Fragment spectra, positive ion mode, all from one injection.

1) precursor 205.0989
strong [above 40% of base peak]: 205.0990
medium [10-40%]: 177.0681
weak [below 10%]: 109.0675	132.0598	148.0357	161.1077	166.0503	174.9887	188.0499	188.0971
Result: Precursor loses C2H4 to 177.0681. By mass alone: 161.1077 C10H13N2+. Eluted at 1.1 min.

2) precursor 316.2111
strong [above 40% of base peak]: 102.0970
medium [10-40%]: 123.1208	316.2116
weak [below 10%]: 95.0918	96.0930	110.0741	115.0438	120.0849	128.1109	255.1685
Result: The ion is C16H30NO5+. A better scan would help confirm this. Some main peaks are unassigned, so the spectrum may be mixed. Eluted at 2.3 min.

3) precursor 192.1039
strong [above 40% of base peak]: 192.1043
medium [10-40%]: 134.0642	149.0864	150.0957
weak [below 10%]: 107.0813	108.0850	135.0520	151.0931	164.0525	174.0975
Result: Precursor loses C2H2O to 150.0957. Eluted at 2.3 min.

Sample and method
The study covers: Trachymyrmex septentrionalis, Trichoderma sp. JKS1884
Instrument: maXis
Extract: dichloromethane:methanol 2:1
Treatment: Trichoderma sp. JKS1884
Material: fungus garden
Time: day 4
Project: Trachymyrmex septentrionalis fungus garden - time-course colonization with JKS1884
